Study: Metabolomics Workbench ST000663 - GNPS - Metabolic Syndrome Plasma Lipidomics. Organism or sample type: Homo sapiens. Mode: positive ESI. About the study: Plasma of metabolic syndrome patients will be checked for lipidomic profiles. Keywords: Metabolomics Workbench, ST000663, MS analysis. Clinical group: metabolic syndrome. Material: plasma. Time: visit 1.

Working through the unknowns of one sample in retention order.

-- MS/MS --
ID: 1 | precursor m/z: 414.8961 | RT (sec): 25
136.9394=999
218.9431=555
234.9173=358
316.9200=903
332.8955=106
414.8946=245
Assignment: Likely inorganic or metal-containing ion.

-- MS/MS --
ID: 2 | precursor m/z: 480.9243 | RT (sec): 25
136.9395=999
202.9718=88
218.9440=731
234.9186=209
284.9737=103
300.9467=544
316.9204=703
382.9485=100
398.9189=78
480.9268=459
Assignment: Likely inorganic or metal-containing ion.

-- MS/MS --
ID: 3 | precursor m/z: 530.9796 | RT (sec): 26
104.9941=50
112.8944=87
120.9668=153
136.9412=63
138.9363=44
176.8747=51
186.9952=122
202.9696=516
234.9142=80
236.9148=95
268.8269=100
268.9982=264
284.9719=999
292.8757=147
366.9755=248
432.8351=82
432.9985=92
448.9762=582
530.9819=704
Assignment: Likely inorganic or metal-containing ion.

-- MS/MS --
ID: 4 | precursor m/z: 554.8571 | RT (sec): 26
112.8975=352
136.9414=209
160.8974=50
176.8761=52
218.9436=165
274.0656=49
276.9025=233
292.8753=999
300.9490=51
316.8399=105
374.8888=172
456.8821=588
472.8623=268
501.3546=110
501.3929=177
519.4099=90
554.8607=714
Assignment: Likely inorganic or metal-containing ion.

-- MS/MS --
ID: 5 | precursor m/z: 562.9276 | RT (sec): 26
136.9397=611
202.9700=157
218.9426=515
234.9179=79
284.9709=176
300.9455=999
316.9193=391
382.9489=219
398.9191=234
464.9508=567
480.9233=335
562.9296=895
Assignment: Likely inorganic or metal-containing ion.

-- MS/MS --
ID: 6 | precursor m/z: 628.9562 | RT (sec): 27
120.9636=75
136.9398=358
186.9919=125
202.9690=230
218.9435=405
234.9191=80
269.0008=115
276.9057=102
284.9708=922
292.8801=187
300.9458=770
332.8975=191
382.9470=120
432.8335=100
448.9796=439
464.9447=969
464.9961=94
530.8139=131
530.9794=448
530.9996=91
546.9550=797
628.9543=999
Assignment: Likely inorganic or metal-containing ion.

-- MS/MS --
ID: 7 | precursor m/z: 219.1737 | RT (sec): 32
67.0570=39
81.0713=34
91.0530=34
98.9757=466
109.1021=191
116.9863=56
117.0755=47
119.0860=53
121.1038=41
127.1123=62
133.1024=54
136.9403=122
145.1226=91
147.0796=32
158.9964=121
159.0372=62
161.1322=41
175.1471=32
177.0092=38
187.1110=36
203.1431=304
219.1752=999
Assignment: Ion C15H23O+, likely [M+H]+ of C15H22O; structure open.

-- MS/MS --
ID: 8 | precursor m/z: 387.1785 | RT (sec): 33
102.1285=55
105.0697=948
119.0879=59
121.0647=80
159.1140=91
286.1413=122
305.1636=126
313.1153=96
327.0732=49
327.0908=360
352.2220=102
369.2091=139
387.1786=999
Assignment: Tentatively Cc1ccc(C2OC3COC(c4ccc(C)cc4)OC3C(C(O)CO)O2)cc1 (C22H26O6, [M+H]+).
Assigned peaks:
  105.0697 = C8H9+
  121.0647 = C8H9O+
  286.1413 = C14H22O6+•
  387.1786 = precursor
Chance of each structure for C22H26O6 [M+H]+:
  Cc1ccc(C2OC3COC(c4ccc(C)cc4)OC3C(C(O)CO)O2)cc1: 0.57
  something else: 0.43

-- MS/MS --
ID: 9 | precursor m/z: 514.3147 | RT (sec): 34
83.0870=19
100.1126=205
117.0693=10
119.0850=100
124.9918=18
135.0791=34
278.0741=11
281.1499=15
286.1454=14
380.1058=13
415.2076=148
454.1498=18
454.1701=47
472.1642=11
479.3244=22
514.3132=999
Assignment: Low-mass fragments fit 119.0850 C9H11+, 100.1126 C6H14N+.

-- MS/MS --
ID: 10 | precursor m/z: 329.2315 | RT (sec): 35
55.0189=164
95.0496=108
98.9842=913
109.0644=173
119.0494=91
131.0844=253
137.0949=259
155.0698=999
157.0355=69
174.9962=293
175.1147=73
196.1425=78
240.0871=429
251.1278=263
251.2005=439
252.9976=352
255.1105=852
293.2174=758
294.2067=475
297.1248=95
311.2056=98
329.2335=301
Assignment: Best ion formula, uncertain: C18H33O5+. This spectrum alone may not be enough to confirm it.

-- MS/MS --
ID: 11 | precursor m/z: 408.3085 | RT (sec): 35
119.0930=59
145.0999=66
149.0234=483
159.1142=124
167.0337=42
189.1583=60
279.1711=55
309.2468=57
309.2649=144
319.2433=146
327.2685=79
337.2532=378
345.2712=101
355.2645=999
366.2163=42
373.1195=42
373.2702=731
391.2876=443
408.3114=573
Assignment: Likely 12-Ketolithocholic acid, CC(CCC(=O)O)C1CCC2C3CCC4CC(O)CCC4(C)C3CC(=O)C12C or a close isomer (C24H38O4, [M+NH4]+).
Assigned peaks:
  145.0999 = C11H13+
  149.0234 = C8H5O3+
  167.0337 = C8H7O4+
  319.2433 = C24H31+ (loss of H11NO4)
  327.2685 = C23H35O+ (loss of CH7NO3)
  337.2532 = C24H33O+ (loss of H9NO3)
  355.2645 = C24H35O2+ (loss of 2 H2O + NH3)
  408.3114 = precursor
Chance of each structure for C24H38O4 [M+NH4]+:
  12-Ketolithocholic acid, CC(CCC(=O)O)C1CCC2C3CCC4CC(O)CCC4(C)C3CC(=O)C12C: 0.41
  3a,7k-chenodeoxy-cholic-acid, CC(CCC(=O)O)C1CCC2C3C(=O)CC4CC(O)CCC4(C)C3CCC12C: 0.12
  7beta-Hydroxy-12-oxo-5beta-cholan-24-oic Acid, CC(CCC(=O)O)C1CCC2C3C(O)CC4CCCCC4(C)C3CC(=O)C12C: 0.11
  3beta-Hydroxy-11-oxo-5beta-cholan-24-oic Acid, CC(CCC(=O)O)C1CCC2C3CCC4CC(O)CCC4(C)C3C(=O)CC12C: 0.07
  CC(CC(O)C(=O)O)C1CCC2C3CCC4CCCCC4(C)C3CC(=O)C12C: 0.05
  something else: 0.24

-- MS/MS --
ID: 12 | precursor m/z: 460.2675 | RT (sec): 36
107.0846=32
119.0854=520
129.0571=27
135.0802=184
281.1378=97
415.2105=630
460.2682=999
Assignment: Best ion formula, uncertain: C26H38NO6+.
Assigned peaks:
  107.0846 = C8H11+
  119.0854 = C9H11+
  135.0802 = C9H11O+
  281.1378 = C15H21O5+
  415.2105 = C24H31O6+ (loss of C2H7N)
  460.2682 = precursor

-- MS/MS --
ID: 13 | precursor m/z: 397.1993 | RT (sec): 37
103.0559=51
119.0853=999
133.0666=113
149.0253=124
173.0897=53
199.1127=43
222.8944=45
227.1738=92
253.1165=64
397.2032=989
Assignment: Ion formula C24H29O5+; adduct and structure open. This scan alone may not settle the call.
Assigned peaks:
  119.0853 = C9H11+
  199.1127 = C14H15O+
  397.2032 = precursor
Chance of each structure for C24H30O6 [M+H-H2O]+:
  Dimethyldibenzylidene sorbitol, Cc1ccc(C2OC3COC(c4ccc(C)c(C)c4)OC3C(C(O)CO)O2)cc1C: 0.17
  Cc1ccc(C)c(C2OC3COC(c4cc(C)ccc4C)OC3C(C(O)CO)O2)c1: 0.06
  something else: 0.77

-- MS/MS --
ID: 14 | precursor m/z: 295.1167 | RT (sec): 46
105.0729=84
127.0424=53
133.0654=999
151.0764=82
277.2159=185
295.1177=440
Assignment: Ion formula C15H19O6+; adduct and structure open. This scan alone may not settle the call.
Assigned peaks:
  133.0654 = C9H9O+
  151.0764 = C9H11O2+
  295.1177 = precursor

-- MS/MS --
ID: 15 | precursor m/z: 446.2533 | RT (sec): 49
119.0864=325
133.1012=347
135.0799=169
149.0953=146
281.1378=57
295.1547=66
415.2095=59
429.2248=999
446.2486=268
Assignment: Best ion formula, uncertain: C25H36NO6+. This scan alone may not settle the call.
Assigned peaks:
  119.0864 = C9H11+
  133.1012 = C10H13+
  135.0799 = C9H11O+
  149.0953 = C10H13O+
  281.1378 = C15H21O5+
  295.1547 = C16H23O5+
  415.2095 = C24H31O6+ (loss of CH5N)
  429.2248 = C25H33O6+ (loss of NH3)
  446.2486 = precursor
Chance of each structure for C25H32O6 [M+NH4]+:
  Cc1ccc(C2OC(C(O)CO)C3OC(c4ccc(C)c(C)c4)OC(C)C3O2)cc1C: 0.07
  Cc1ccc(C2OC3COC(c4ccc(C(C)C)cc4)OC3C(C(O)CO)O2)cc1C: 0.05
  Cc1ccc(C2OCC3OC(c4ccc(C(C)C)cc4)OC(C(O)CO)C3O2)cc1C: 0.03
  something else: 0.85
